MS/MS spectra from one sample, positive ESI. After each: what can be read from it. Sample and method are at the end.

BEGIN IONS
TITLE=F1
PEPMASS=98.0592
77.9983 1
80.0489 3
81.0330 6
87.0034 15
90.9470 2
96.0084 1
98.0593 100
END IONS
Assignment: Ion C5H8NO+, likely [M+H]+ of C5H7NO; structure open. tR 54 s.

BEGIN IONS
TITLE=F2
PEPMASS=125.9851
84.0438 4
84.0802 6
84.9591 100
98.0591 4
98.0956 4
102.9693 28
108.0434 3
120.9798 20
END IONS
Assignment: Reads as calcium adduct ion (CaC3H4NO2+). tR 55 s.

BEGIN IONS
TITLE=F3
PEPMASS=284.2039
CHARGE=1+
84.0803 7
86.0593 15
86.0958 21
89.0589 63 C4H9O2+
110.0704 15
112.0749 2
114.0537 5
116.0695 3
125.0701 2
126.0540 5
127.0856 4
129.1011 7
133.0847 59 C6H13O3+
143.1167 2
151.0955 7 C6H15O4+
153.0643 2
153.1012 3
154.0851 2
156.0756 3
171.0749 6
171.1107 3
177.1112 10
181.1322 5
183.1483 2
192.0310 8
195.1213 2
235.1157 3
239.1470 100 C10H23O6+ loss of C2H7N
261.0508 2
266.1474 5
END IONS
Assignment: Tentative composition C12H30NO6+. Likely class: Organooxygen compounds. tR 56 s.

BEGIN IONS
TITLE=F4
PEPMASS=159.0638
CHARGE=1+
99.0432 100 C5H7O2+ loss of C2H4O2
115.0380 2
159.0639 24 precursor
END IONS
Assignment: Tentative composition C7H11O4+. tR 57 s.

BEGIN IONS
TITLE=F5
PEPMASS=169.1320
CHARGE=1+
81.0692 2 C6H9+ loss of C3H8N2O
82.0645 2 C5H8N+ loss of C4H9NO
84.0439 2 C4H6NO+ loss of C5H11N
84.0799 1 C5H10N+ loss of C4H7NO
86.0958 11 C5H12N+ loss of C4H5NO
86.9549 1
95.0596 12 C5H7N2+ loss of C4H10O
95.0845 3 C7H11+ loss of C2H6N2O
96.0436 3 C5H6NO+ loss of C4H11N
96.0800 2 C6H10N+ loss of C3H7NO
98.0591 4 C5H8NO+ loss of C4H9N
99.0432 3
99.0907 3 C5H11N2+ loss of C4H6O
100.0748 18 C5H10NO+ loss of C4H7N
108.0797 1 C7H10N+ loss of C2H7NO
109.0642 2 C7H9O+ loss of C2H8N2
109.0749 1 C6H9N2+ loss of C3H8O
110.0591 3 C6H8NO+ loss of C3H9N
111.0543 7 C5H7N2O+ loss of C4H10
113.0700 5 C5H9N2O+ loss of C4H8
114.0538 5
123.0793 3 C8H11O+ loss of CH6N2
123.0905 1 C7H11N2+ loss of C2H6O
124.0746 6 C7H10NO+ loss of C2H7N
124.1107 1 C8H14N+ loss of CH3NO
127.0855 5 C6H11N2O+ loss of C3H6
141.0646 2
141.0895 5
141.1009 6 C7H13N2O+ loss of C2H4
141.1374 2 C8H17N2+ loss of CO
151.0846 21
151.1212 4 C9H15N2+ loss of H2O
152.0329 5
152.0696 2
152.1054 3 C9H14NO+ loss of NH3
169.1320 100 precursor
END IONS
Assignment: Ion C9H17N2O+, likely [M+H]+ of C9H16N2O; structure open. tR 59 s.

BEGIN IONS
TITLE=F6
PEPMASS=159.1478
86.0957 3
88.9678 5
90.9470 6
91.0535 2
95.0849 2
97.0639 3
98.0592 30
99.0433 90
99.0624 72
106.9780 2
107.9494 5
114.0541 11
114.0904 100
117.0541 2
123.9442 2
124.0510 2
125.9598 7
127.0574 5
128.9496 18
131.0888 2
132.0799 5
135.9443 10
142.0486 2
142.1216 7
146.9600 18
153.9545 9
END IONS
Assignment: Tentative composition C8H19N2O+. tR 61 s.

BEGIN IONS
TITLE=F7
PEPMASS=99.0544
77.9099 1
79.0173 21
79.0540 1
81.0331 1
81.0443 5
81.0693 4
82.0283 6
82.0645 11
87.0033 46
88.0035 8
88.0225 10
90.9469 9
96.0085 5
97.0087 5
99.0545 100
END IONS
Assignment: Composition C4H7N2O+; not identified further. A better scan would help confirm this. tR 64 s.

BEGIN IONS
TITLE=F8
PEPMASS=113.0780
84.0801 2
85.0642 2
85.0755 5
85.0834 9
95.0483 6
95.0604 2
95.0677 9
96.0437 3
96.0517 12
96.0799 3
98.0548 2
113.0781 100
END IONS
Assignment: Composition C6H10NO+; not identified further. The selected precursor is its M+1 isotope peak. tR 65 s.

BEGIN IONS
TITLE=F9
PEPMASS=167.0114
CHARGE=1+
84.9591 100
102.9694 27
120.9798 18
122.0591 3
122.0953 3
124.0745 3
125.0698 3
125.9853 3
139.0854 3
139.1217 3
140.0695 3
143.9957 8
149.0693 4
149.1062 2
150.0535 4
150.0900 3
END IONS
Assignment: Likely inorganic or metal-containing ion. tR 65 s.

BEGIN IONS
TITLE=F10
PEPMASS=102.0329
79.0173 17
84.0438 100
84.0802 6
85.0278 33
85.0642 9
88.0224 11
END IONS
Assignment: No confident formula. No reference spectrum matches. tR 67 s.

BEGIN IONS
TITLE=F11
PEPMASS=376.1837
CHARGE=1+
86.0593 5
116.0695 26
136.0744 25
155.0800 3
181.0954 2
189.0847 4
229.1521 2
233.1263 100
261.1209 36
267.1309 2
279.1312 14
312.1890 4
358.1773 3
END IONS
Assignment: Ranked ion formulas (unconfirmed): C19H26N3O5+, score 0.63. The first would be C19H25N3O5 as [M+H]+. If C19H26N3O5+: fragment formulas: 279.1312 C14H19N2O4+, 261.1209 C14H17N2O3+, 233.1263 C13H17N2O2+, 136.0744 C8H10NO+, 116.0695 C5H10NO2+, 86.0593 C4H8NO+. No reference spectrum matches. tR 68 s.

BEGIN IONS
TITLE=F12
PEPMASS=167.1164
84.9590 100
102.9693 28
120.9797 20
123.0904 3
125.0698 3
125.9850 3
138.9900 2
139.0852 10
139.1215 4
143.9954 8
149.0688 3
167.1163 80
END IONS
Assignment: Composition C9H15N2O+; not identified further. Another ion of the same compound would help confirm this. Much of the strong signal is not assigned to this ion. tR 70 s.

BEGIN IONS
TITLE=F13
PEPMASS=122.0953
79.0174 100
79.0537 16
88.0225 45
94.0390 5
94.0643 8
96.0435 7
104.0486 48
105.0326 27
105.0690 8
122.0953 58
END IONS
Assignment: Composition C8H12N+; not identified further. tR 72 s.

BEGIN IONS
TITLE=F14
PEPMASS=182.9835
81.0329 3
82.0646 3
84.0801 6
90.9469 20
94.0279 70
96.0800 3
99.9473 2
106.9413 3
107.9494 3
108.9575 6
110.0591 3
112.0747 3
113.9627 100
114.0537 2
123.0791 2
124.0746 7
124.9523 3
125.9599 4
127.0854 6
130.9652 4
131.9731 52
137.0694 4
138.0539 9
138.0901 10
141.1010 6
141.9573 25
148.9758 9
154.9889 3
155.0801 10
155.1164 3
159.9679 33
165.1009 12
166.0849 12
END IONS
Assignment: Reads as iron adduct ion (FeC5H7N2O2+). tR 72 s.

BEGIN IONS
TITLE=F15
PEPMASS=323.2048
127.0855 39 C6H11N2O+
169.1321 100 C9H17N2O+
197.1267 35 C10H17N2O2+
226.1532 4 C11H20N3O2+ loss of C5H7NO
236.1370 6 C12H18N3O2+ loss of C4H9NO
254.1477 58 C12H20N3O3+ loss of C4H7N
323.2045 5 precursor
END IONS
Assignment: Tentative composition C16H27N4O3+. tR 73 s.

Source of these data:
Source: Homo sapiens
MS platform: Q Exactive
Clinical group: no disease reported
Material: tooth powder
Method: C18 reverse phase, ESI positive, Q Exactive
Extract: methanol-water (1:1)
Study: phase2 1000 teeth
Tags: Teeth, Stains
